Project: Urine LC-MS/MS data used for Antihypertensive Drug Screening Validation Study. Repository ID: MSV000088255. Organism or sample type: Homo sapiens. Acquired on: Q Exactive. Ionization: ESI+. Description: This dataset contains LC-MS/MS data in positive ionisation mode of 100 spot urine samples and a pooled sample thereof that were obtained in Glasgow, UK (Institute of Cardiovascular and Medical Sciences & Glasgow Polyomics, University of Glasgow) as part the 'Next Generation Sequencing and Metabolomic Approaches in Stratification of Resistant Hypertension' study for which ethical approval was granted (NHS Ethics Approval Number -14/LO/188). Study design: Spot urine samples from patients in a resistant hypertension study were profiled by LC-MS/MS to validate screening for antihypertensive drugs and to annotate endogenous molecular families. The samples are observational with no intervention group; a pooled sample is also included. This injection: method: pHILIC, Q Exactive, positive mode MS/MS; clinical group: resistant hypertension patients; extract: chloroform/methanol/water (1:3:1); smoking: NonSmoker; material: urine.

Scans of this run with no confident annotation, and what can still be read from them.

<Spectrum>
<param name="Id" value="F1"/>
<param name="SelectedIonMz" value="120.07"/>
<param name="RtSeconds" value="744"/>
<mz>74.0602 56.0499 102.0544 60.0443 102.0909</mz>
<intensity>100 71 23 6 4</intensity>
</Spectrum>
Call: No confident match or formula.

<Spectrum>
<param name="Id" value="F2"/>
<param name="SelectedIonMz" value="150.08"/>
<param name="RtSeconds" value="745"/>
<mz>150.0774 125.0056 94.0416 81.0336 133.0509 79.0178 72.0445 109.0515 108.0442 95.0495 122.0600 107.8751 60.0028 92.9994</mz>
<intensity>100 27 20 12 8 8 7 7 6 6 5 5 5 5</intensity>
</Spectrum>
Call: By mass alone: 122.0600 C7H8NO+, 108.0442 C6H6NO+, 95.0495 C6H7O+, 81.0336 C5H5O+, 79.0178 C5H3O+.

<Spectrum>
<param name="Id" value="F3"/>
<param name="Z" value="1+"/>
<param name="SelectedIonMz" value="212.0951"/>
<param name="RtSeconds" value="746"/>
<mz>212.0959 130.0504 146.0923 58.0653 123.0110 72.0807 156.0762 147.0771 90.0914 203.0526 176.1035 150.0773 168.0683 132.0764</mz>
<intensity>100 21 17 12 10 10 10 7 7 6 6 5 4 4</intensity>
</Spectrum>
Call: By mass alone: 150.0773 C6H8N5+, 90.0914 C4H12NO+, 72.0807 C4H10N+, 58.0653 C3H8N+.
